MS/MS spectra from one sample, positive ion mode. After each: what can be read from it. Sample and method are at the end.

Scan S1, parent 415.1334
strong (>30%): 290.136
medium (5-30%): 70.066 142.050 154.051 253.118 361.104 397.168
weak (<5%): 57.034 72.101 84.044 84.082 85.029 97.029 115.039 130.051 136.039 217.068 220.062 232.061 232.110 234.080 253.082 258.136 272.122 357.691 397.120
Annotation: Neutral losses: 3 H2O to 361.104. By mass alone: 154.051 C7H8NO3+, 142.050 C6H8NO3+, 70.066 C4H8N+. No formula scored well. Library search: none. Retention 257 s.

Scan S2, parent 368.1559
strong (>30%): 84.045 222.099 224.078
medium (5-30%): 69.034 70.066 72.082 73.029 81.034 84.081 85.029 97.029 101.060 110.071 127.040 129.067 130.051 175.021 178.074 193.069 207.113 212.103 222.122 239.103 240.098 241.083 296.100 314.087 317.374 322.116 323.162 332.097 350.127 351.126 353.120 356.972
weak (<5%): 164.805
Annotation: Neutral losses: C2H6O to 322.116, C6H10O4 to 222.099. Ranked ion formulas (unconfirmed): C15H22N5O6+, score 0.56. If right, neutral C15H21N5O6, [M+H]+. If C15H22N5O6+: assigned ions: 322.116 C13H16N5O5+, 296.100 C11H14N5O5+, 241.083 C10H13N2O5+, 240.098 C10H14N3O4+, 239.103 C11H15N2O4+, 224.078 C8H10N5O3+, 212.103 C9H14N3O3+, 207.113 C11H15N2O2+, 178.074 C7H8N5O+, 130.051 C5H8NO3+, 129.067 C5H9N2O2+, 127.040 C6H7O3+, 110.071 C5H8N3+, 101.060 C5H9O2+, 97.029 C5H5O2+, 85.029 C4H5O2+, 84.081 C5H10N+, 84.045 C4H6NO+, 81.034 C5H5O+, 73.029 C3H5O2+, 72.082 C4H10N+, 70.066 C4H8N+, 69.034 C4H5O+. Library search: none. Retention 256 s.

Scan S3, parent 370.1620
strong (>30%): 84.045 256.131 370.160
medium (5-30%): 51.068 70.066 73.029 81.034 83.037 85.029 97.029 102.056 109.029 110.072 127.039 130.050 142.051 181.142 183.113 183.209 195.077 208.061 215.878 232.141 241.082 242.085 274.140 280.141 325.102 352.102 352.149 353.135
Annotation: By mass alone: 142.051 C6H8NO3+, 130.050 C5H8NO3+, 127.039 C6H7O3+, 110.072 C5H8N3+, 109.029 C6H5O2+, 102.056 C4H8NO2+, 97.029 C5H5O2+, 85.029 C4H5O2+, 84.045 C4H6NO+, 81.034 C5H5O+, 73.029 C3H5O2+, 70.066 C4H8N+. Commonly read as 110.072 (histidine immonium), 84.045 (glutamate or glutamine fragment), 70.066 (proline immonium), though other structures fit. No formula scored well. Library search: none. Retention 250 s.

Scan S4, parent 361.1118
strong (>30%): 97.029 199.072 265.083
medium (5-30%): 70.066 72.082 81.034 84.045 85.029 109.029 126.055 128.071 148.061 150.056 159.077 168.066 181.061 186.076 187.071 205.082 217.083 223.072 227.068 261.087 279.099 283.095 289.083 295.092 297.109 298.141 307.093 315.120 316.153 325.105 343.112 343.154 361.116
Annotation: By mass alone: 168.066 C8H10NO3+, 159.077 C6H11N2O3+, 128.071 C6H10NO2+, 126.055 C6H8NO2+, 109.029 C6H5O2+, 97.029 C5H5O2+, 85.029 C4H5O2+, 84.045 C4H6NO+, 81.034 C5H5O+, 72.082 C4H10N+, 70.066 C4H8N+. Commonly read as 70.066 (proline immonium), though other structures fit. No formula scored well. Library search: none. Retention 246 s.

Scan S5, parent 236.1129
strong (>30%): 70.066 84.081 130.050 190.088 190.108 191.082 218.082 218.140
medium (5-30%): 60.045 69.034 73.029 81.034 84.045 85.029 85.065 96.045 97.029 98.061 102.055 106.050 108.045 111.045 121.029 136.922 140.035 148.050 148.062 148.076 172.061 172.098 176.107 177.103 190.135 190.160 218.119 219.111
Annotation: Tentative composition C9H18NO6+. Confidence 0.80. Retention 259 s.
Annotated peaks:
  190.108: C8H16NO4+ loss of CH2O2
  172.098: C8H14NO3+ loss of CH2O2 + H2O
  172.061: C7H10NO4+ loss of C2H8O2
  140.035: C6H6NO3+ loss of C3H12O3
  130.050: C5H8NO3+
  121.029: C7H5O2+
  111.045: C6H7O2+
  108.045: C6H6NO+
  106.050: C3H8NO3+
  102.055: C4H8NO2+
  98.061: C5H8NO+
  97.029: C5H5O2+
  96.045: C5H6NO+
  85.065: C5H9O+
  85.029: C4H5O2+
  84.081: C5H10N+
  84.045: C4H6NO+
  81.034: C5H5O+
  73.029: C3H5O2+
  70.066: C4H8N+
  69.034: C4H5O+
  60.045: C2H6NO+

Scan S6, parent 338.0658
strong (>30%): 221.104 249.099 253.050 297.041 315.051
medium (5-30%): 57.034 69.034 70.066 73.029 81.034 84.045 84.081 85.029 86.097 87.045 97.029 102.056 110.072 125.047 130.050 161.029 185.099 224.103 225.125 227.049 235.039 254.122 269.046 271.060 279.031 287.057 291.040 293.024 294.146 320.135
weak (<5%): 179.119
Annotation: By mass alone: 130.050 C5H8NO3+, 110.072 C5H8N3+, 102.056 C4H8NO2+, 97.029 C5H5O2+, 87.045 C4H7O2+, 86.097 C5H12N+, 85.029 C4H5O2+, 84.081 C5H10N+, 84.045 C4H6NO+, 81.034 C5H5O+, 73.029 C3H5O2+, 70.066 C4H8N+, 69.034 C4H5O+, 57.034 C3H5O+. No formula scored well. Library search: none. Retention 248 s.

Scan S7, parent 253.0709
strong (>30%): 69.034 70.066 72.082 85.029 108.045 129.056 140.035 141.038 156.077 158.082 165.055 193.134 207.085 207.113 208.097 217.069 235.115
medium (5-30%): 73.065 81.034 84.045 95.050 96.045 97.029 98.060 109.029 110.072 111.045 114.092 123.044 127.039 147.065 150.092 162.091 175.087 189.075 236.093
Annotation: By mass alone: 156.077 C6H10N3O2+, 129.056 C6H9O3+, 123.044 C7H7O2+, 111.045 C6H7O2+, 110.072 C5H8N3+, 109.029 C6H5O2+, 108.045 C6H6NO+, 98.060 C5H8NO+, 97.029 C5H5O2+, 96.045 C5H6NO+, 95.050 C6H7O+, 85.029 C4H5O2+, 84.045 C4H6NO+, 81.034 C5H5O+, 73.065 C4H9O+, 72.082 C4H10N+, 70.066 C4H8N+, 69.034 C4H5O+. Commonly read as 110.072 (histidine immonium), 84.045 (glutamate or glutamine fragment), 70.066 (proline immonium), though other structures fit. No formula scored well. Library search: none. Retention 251 s.

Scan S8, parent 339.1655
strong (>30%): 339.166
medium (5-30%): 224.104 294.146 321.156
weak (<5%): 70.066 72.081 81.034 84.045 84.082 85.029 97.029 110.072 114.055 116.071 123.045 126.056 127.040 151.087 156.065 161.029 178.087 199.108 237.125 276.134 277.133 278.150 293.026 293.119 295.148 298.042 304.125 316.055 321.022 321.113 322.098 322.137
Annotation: Likely formula C15H22N4O5 ([M+H]+, ion C15H23N4O5+). Confidence 0.84. Retention 253 s.
Annotated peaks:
  339.166: C15H23N4O5+ precursor
  294.146: C14H20N3O4+ loss of CH3NO
  278.150: C14H20N3O3+ loss of CH3NO2
  237.125: C12H17N2O3+
  224.104: C10H14N3O3+
  199.108: C9H15N2O3+
  178.087: C10H12NO2+
  116.071: C5H10NO2+
  110.072: C5H8N3+
  85.029: C4H5O2+
  70.066: C4H8N+

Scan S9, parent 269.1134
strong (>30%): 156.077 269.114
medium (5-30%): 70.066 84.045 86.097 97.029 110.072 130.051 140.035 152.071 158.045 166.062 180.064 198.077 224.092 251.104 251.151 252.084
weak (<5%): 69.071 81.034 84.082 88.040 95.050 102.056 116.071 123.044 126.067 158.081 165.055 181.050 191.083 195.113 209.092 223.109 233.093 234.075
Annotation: Tentative composition C12H17N2O5+. This ion alone may not settle the call. Retention 256 s.

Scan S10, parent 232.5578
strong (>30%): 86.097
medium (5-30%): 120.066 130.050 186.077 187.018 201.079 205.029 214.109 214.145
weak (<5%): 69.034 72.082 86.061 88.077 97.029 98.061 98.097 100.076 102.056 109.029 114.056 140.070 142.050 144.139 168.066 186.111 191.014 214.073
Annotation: No formula scored well. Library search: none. Retention 255 s.

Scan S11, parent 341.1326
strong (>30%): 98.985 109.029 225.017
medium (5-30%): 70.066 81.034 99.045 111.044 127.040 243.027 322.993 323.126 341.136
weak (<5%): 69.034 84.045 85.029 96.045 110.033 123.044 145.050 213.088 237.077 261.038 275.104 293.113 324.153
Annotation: Likely formula C13H22N2O7 ([M+Na]+, ion C13H22N2NaO7+). Likely class: Carboxylic acids and derivatives. This ion alone may not settle the call. Confidence 0.89. Retention 253 s.
Annotated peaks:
  341.136: C13H22N2NaO7+ precursor
  237.077: C12H13O5+
  127.040: C6H7O3+
  111.044: C6H7O2+
  109.029: C6H5O2+
  99.045: C5H7O2+
  81.034: C5H5O+
  70.066: C4H8N+

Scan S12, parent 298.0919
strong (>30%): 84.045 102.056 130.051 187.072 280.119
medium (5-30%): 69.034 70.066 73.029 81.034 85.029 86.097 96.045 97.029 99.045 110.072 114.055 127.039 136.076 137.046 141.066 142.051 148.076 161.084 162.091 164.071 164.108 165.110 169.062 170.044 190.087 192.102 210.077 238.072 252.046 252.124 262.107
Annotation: Tentative composition C13H16NO7+. Confidence 0.78. Retention 255 s.
Annotated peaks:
  238.072: C11H12NO5+ loss of C2H4O2
  210.077: C10H12NO4+ loss of C3H4O3
  192.102: C11H14NO2+
  190.087: C11H12NO2+
  164.108: C10H14NO+
  164.071: C9H10NO2+
  162.091: C10H12NO+
  161.084: C10H11NO+•
  148.076: C9H10NO+
  142.051: C6H8NO3+
  137.046: C4H9O5+
  136.076: C8H10NO+
  130.051: C5H8NO3+
  127.039: C6H7O3+
  114.055: C5H8NO2+
  102.056: C4H8NO2+
  99.045: C5H7O2+
  97.029: C5H5O2+
  96.045: C5H6NO+
  86.097: C5H12N+
  85.029: C4H5O2+
  84.045: C4H6NO+
  81.034: C5H5O+
  73.029: C3H5O2+
  70.066: C4H8N+
  69.034: C4H5O+

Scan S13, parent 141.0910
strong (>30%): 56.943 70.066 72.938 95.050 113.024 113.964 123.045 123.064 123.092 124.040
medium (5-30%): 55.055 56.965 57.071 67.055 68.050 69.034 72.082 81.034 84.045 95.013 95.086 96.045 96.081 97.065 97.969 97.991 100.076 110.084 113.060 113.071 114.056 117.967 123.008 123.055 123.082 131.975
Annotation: Neutral losses: H2O to 123.082, C2H4 to 113.060, CH2O2 to 95.086, C2H6O to 95.050. By mass alone: 113.060 C6H9O2+, 100.076 C5H10NO+, 97.065 C6H9O+, 96.081 C6H10N+, 96.045 C5H6NO+, 95.086 C7H11+, 95.050 C6H7O+, 84.045 C4H6NO+, 81.034 C5H5O+, 72.082 C4H10N+, 70.066 C4H8N+, 69.034 C4H5O+, 68.050 C4H6N+, 67.055 C5H7+, 57.071 C4H9+, 55.055 C4H7+. Commonly read as 84.045 (glutamate or glutamine fragment), 70.066 (proline immonium), though other structures fit. No formula scored well. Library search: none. Retention 259 s.

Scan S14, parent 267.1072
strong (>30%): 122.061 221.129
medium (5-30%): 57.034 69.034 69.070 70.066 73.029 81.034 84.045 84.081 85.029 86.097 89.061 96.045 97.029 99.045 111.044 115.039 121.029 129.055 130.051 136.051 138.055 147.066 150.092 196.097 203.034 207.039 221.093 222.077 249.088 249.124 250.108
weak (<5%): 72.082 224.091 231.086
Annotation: By mass alone: 147.066 C6H11O4+, 138.055 C7H8NO2+, 130.051 C5H8NO3+, 129.055 C6H9O3+, 115.039 C5H7O3+, 111.044 C6H7O2+, 99.045 C5H7O2+, 97.029 C5H5O2+, 96.045 C5H6NO+, 89.061 C4H9O2+, 86.097 C5H12N+, 85.029 C4H5O2+, 84.081 C5H10N+, 84.045 C4H6NO+, 81.034 C5H5O+, 73.029 C3H5O2+, 70.066 C4H8N+, 69.070 C5H9+, 69.034 C4H5O+, 57.034 C3H5O+. No formula scored well. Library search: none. Retention 255 s.

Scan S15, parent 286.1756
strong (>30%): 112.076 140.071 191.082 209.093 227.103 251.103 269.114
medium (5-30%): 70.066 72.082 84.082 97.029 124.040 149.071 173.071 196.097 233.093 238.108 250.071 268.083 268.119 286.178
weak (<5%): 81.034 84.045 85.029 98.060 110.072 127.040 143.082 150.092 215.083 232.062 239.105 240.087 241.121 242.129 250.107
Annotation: Neutral losses: C3H9N to 227.103. By mass alone: 140.071 C7H10NO2+, 124.040 C6H6NO2+, 112.076 C6H10NO+, 97.029 C5H5O2+, 70.066 C4H8N+. Commonly read as 70.066 (proline immonium), though other structures fit. No formula scored well. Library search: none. Retention 260 s.

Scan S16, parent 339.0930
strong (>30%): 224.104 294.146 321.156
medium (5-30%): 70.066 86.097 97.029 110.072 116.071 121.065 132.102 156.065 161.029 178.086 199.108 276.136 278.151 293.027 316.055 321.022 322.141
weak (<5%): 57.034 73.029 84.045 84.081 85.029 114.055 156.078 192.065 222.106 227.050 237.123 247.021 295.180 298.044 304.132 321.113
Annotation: By mass alone: 132.102 C6H14NO2+, 121.065 C8H9O+, 116.071 C5H10NO2+, 110.072 C5H8N3+, 97.029 C5H5O2+, 86.097 C5H12N+, 70.066 C4H8N+. No formula scored well. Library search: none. Retention 245 s.

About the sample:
Source given for the study: cereal vinegar sediment (food)
Acquired on: Q Exactive HF-X
Material: cereal vinegar sediment
Extract: 80% methanol
Method: positive mode, HSS T3, Q Exactive HF-X
Study: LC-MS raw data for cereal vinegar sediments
